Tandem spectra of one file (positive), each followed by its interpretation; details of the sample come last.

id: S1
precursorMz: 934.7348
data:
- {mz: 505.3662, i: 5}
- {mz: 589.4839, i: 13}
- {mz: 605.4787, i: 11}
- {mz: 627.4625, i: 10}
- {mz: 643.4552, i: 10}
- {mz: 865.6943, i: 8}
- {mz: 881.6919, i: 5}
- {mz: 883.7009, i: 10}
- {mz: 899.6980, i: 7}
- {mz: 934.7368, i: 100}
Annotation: Mass differences fit H2O + NH3 to 899.6980. RT 7.1 min.

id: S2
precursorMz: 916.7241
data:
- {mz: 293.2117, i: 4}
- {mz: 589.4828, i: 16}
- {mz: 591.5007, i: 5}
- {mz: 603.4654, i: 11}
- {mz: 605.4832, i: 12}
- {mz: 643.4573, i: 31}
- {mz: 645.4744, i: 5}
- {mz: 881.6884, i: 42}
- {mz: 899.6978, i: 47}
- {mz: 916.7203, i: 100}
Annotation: Ion formula probably C55H98NO9+. RT 7.1 min.
Fragment ions: 916.7203 = C55H98NO9+ precursor; 899.6978 = C55H95O9+ (loss of NH3); 881.6884 = C55H93O8+ (loss of H2O + NH3); 645.4744 = C39H65O7+; 643.4573 = C39H63O7+; 605.4832 = C37H65O6+; 603.4654 = C37H63O6+; 591.5007 = C37H67O5+; 589.4828 = C37H65O5+; 293.2117 = C18H29O3+

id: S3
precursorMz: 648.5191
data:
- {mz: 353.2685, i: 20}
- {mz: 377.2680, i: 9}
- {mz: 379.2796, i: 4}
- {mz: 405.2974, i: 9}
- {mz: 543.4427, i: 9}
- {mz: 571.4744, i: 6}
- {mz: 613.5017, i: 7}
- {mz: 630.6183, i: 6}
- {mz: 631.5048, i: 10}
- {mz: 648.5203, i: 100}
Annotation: Ion formula probably C39H70NO6+. Likely class: Glycerolipids. A better scan would help confirm this. Confidence 0.89. RT 7.2 min.
Fragment ions: 648.5203 = C39H70NO6+ precursor; 571.4744 = C37H63O4+ (loss of C2H7NO2); 543.4427 = C35H59O4+; 405.2974 = C25H41O4+; 377.2680 = C23H37O4+; 353.2685 = C21H37O4+

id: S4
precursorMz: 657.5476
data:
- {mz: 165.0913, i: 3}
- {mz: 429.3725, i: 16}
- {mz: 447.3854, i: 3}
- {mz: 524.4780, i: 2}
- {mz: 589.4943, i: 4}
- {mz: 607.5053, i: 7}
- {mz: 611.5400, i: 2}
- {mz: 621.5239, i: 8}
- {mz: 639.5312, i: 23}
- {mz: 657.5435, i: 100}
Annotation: Candidate ion formulas, none certain: C42H73O5+ (82% of fragment height). RT 7.2 min.

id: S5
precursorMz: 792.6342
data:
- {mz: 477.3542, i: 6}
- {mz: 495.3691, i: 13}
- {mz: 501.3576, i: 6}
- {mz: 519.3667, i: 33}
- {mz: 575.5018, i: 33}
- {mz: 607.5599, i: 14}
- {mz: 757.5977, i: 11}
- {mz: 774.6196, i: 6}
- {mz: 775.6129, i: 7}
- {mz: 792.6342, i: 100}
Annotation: Mass differences fit NH3 to 775.6129, H2O + NH3 to 757.5977. RT 7.2 min.

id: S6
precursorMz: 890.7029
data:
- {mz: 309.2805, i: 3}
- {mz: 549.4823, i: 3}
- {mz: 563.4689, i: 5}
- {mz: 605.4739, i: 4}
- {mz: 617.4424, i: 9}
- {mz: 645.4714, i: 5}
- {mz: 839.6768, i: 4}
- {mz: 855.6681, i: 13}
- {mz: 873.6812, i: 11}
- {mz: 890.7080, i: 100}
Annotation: Mass differences fit NH3 to 873.6812, H2O + NH3 to 855.6681. RT 7.2 min.

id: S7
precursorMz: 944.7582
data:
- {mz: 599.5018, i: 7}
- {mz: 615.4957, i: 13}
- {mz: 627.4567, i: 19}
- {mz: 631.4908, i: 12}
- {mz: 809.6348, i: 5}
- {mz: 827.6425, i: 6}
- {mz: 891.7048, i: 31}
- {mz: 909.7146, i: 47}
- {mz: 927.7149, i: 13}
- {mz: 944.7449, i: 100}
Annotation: Ion formula probably C57H102NO9+. RT 7.3 min.
Fragment ions: 909.7146 = C57H97O8+ (loss of H2O + NH3); 891.7048 = C57H95O7+ (loss of 2 H2O + NH3); 827.6425 = C51H87O8+; 631.4908 = C39H67O6+; 615.4957 = C39H67O5+; 599.5018 = C39H67O4+

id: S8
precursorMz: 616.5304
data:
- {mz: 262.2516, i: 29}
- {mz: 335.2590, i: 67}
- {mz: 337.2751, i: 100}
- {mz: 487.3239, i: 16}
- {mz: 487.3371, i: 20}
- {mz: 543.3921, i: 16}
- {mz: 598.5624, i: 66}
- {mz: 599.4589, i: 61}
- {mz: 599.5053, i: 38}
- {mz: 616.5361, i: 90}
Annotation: Ion formula probably C39H70NO4+. Confidence 0.74. RT 7.3 min.
Fragment ions: 616.5361 = C39H70NO4+ precursor; 599.5053 = C39H67O4+ (loss of NH3); 337.2751 = C21H37O3+; 335.2590 = C21H35O3+; 262.2516 = C18H32N+

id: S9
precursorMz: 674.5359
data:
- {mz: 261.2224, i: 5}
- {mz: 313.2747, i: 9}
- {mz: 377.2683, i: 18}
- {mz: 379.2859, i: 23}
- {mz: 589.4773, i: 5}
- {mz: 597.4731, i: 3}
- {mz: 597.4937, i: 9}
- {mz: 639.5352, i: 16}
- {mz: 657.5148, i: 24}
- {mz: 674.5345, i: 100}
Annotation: Ion formula probably C41H72NO6+. RT 7.3 min.
Fragment ions: 674.5345 = C41H72NO6+ precursor; 657.5148 = C41H69O6+ (loss of NH3); 597.4937 = C39H65O4+ (loss of C2H7NO2); 379.2859 = C23H39O4+; 377.2683 = C23H37O4+; 313.2747 = C19H37O3+; 261.2224 = C18H29O+

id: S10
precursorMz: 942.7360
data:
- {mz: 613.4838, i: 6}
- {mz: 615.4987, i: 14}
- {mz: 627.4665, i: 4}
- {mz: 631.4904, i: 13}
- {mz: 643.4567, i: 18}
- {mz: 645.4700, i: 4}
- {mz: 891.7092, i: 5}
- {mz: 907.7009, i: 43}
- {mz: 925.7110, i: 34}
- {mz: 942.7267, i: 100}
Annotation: Mass differences fit NH3 to 925.7110, H2O + NH3 to 907.7009. RT 7.3 min.

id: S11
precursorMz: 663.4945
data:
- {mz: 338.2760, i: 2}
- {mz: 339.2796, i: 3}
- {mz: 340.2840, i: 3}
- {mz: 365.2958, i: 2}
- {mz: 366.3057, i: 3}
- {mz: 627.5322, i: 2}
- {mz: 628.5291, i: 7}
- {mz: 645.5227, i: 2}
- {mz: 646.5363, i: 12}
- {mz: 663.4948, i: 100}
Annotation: The ion is C41H68NaO5+. Another ion of the same compound would help confirm this. RT 7.3 min.

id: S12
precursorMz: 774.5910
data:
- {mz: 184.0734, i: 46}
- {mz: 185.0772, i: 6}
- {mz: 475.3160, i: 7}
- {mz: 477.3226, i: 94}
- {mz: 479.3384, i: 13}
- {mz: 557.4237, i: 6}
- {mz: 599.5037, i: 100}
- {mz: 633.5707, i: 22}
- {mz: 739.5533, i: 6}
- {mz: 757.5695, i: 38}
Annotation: Mass differences fit NH3 to 757.5695, C2H8NO4P to 633.5707. RT 7.3 min.

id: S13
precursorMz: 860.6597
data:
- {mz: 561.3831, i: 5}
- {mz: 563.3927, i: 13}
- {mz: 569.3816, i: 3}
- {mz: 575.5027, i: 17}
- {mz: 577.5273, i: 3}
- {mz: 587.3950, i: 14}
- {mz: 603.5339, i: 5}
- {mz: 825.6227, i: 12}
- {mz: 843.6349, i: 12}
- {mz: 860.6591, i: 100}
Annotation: Mass differences fit NH3 to 843.6349, H2O + NH3 to 825.6227. RT 7.3 min.

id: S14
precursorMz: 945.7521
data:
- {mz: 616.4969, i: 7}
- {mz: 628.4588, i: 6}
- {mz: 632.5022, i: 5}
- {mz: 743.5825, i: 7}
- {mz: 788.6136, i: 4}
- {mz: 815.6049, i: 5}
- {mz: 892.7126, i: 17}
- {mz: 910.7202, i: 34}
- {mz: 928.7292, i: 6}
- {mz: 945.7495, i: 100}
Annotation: Ion formula probably C57H102NO9+. The selected precursor is its M+1 isotope peak. Confidence 0.68. RT 7.3 min.

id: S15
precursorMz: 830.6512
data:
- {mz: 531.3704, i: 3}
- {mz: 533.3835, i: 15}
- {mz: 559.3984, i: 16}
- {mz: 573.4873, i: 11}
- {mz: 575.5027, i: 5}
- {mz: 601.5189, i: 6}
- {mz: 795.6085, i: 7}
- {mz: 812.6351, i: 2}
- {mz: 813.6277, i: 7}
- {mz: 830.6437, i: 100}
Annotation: Tentatively the lipid HexCer 42:3;O2 (C48H89NO8, [M+Na]+). Another ion of the same compound would help confirm this. Confidence 0.51. RT 7.4 min.
Fragment ions: 830.6437 = C48H89NNaO8+ precursor; 813.6277 = C48H86NaO8+ (loss of NH3); 812.6351 = C48H87NNaO7+ (loss of H2O); 559.3984 = C32H56NaO6+; 531.3704 = C30H52NaO6+

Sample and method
Sample origin: Homo sapiens
Method: positive ion mode
Dose: 1 uM
Time: 7 days
Material: white adipose tissue
Title: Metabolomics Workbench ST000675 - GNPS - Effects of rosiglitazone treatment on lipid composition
